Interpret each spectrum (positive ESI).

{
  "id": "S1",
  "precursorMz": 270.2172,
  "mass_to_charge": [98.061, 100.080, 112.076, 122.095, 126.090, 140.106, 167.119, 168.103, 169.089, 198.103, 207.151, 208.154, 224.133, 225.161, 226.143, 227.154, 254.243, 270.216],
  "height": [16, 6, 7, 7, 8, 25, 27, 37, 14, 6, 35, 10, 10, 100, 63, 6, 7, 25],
  "assignment": ["C5H8NO+", "", "C6H10NO+", "C8H12N+", "C7H12NO+", "C8H14NO+", "C9H15N2O+", "C9H14NO2+", "", "", "C12H19N2O+ (C2H9NO lost)", "", "", "C12H21N2O2+ (C2H7N lost)", "", "", "", "C14H28N3O2+ precursor"]
}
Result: Best ion formula, uncertain: C14H28N3O2+. (p = 0.86). Eluted at 13.8 min.

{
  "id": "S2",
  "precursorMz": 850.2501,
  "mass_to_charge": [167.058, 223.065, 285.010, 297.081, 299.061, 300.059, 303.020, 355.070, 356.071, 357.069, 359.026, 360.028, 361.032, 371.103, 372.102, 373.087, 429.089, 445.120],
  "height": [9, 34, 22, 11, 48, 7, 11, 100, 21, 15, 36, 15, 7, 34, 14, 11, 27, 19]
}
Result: Likely siloxane background ion. (p = 0.95). Eluted at 13.4 min.

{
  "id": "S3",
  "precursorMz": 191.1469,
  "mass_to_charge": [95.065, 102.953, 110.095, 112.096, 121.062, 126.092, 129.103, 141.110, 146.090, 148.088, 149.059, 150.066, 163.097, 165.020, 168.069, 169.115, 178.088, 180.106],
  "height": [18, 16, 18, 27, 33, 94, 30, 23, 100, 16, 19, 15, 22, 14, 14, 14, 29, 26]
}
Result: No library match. Formula: undetermined. Precursor loses C2H7N to 146.090. Eluted at 14.3 min.

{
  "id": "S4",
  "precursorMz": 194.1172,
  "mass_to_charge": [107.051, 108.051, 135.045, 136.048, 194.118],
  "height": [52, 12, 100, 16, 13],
  "assignment": ["C7H7O+ (C4H9NO lost)", "", "C8H7O2+ (C3H9N lost)", "", "C11H16NO2+ precursor"]
}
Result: Composition C11H16NO2+; not identified further. A better scan would help confirm this. (p = 0.98). Eluted at 18.0 min.
Ranked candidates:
  (4-carboxyphenyl)methyl-trimethylazanium, C[N+](C)(C)Cc1ccc(C(=O)O)cc1 as [M]+, p=13%
  2-phenyl-2-(trimethylazaniumyl)acetate, C[N+](C)(C)C(C(=O)[O-])c1ccccc1 as [M+H]+, p=3%
  C[N+](C)(C)CC(=O)c1ccc(O)cc1 as [M]+ (in silico), p=3%
  something else, p=81%

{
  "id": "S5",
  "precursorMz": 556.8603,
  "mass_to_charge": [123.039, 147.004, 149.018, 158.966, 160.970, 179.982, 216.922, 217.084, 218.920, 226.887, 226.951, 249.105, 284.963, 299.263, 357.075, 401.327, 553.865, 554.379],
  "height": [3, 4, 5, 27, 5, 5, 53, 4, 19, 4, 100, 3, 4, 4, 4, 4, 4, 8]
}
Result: Likely inorganic or metal-containing ion. (p = 0.80). Eluted at 14.2 min.

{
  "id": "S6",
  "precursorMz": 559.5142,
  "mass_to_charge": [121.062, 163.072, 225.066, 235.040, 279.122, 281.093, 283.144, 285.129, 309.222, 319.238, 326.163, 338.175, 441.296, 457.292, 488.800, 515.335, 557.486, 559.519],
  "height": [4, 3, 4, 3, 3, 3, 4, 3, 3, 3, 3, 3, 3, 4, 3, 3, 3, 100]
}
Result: Composition C34H68N2NaO2+; not identified further. Another ion of the same compound would help confirm this. Eluted at 13.4 min.

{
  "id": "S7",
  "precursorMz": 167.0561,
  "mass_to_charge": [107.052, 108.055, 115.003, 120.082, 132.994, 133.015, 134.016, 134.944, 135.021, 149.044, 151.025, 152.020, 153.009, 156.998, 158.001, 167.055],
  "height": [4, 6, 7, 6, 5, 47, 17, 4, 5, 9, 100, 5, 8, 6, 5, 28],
  "assignment": ["", "", "C4H3O4+ (CH8O2 lost)", "", "", "C4H5O5+ (CH6O lost)", "", "", "", "C5H9O5+ (H2O lost)", "C4H7O6+ (CH4 lost)", "", "", "", "", "C5H11O6+ precursor"]
}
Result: Ion C5H11O6+, likely [M+H]+ of C5H10O6; structure open. A better scan would help confirm this. (p = 0.74). Eluted at 18.0 min.

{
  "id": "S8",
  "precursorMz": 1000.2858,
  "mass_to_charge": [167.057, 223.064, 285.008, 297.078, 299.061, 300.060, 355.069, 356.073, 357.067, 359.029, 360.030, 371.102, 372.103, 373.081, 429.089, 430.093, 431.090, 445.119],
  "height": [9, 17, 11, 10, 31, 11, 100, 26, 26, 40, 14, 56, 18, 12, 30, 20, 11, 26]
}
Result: Likely siloxane background ion. (p = 0.95). Eluted at 13.4 min.

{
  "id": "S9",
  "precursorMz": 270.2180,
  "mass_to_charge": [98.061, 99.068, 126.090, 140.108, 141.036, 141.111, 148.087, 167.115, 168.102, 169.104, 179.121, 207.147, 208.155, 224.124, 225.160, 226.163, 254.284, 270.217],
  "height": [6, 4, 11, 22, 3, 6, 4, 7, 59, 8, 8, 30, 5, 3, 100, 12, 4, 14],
  "assignment": ["C5H8NO+", "", "C7H12NO+", "C8H14NO+", "", "", "", "", "C9H14NO2+", "", "", "C12H19N2O+ (C2H9NO lost)", "", "", "C12H21N2O2+ (C2H7N lost)", "", "", "C14H28N3O2+ precursor"]
}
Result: Ion C14H28N3O2+, likely [M+H]+ of C14H27N3O2; structure open. (p = 0.87). Eluted at 14.3 min.

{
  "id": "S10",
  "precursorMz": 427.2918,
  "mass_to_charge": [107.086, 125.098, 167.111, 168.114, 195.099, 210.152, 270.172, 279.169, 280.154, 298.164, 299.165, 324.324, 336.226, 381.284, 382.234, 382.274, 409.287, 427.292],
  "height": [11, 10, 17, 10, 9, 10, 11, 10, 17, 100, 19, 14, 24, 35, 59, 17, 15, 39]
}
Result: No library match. Formula: undetermined. Precursor loses C2H7N to 382.234, CH2O2 to 381.284, C3H9NO2 to 336.226. Fragments with one fitting formula: 125.098 C8H13O+, 107.086 C8H11+. Eluted at 14.3 min.

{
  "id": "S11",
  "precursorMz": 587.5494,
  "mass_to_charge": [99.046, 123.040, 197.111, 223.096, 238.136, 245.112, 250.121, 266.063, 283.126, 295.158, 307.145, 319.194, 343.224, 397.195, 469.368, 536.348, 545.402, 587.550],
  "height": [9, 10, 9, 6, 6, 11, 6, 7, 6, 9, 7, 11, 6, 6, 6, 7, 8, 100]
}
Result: Composition C36H72N2NaO2+; not identified further. Another ion of the same compound would help confirm this. Eluted at 13.7 min.

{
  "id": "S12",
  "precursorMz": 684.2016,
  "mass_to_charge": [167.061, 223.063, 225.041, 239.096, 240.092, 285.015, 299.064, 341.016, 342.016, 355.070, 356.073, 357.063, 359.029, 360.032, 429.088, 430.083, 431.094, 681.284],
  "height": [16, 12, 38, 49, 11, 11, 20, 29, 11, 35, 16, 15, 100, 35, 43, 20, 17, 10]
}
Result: Likely siloxane background ion. (p = 0.95). Eluted at 13.5 min.

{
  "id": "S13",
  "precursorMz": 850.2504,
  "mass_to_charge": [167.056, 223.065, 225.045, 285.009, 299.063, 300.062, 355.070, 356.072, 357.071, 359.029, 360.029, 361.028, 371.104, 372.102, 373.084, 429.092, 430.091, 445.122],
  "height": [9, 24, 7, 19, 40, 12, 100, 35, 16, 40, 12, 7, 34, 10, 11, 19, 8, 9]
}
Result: Likely siloxane background ion. (p = 0.95). Eluted at 14.0 min.

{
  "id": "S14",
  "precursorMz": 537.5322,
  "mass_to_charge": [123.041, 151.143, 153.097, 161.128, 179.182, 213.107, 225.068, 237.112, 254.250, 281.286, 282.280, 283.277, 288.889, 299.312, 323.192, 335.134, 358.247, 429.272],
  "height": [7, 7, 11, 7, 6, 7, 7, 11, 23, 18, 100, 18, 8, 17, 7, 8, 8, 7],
  "assignment": ["", "", "", "C7H17N2O2+", "", "", "", "", "C16H32NO+", "C19H37O+", "C18H36NO+", "C17H35N2O+", "", "", "", "", "", ""]
}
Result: Best ion formula, uncertain: C34H69N2O2+. (p = 0.58). Eluted at 13.7 min.
Ranked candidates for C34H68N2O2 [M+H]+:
  N-[2-(hexadecanoylamino)ethyl]hexadecanamide, CCCCCCCCCCCCCCCC(=O)NCCNC(=O)CCCCCCCCCCCCCCC, p=38%
  something else, p=62%

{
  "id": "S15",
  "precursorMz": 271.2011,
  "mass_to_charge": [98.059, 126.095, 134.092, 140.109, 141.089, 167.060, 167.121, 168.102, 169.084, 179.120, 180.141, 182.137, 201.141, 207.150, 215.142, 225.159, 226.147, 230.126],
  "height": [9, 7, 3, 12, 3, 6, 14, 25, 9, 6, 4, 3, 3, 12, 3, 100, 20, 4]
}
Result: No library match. Formula candidates: C14H27N2O3+ 0.47. Precursor loses C2H6O to 225.159. Fragments with one fitting formula: 140.109 C8H14NO+. Eluted at 13.8 min.

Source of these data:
Source given for the study: Colostethus panamansis
Mass spectrometer: maXis
Sample: medium: R2A broth; setting: ventral skin; extract: ethyl acetate
Project: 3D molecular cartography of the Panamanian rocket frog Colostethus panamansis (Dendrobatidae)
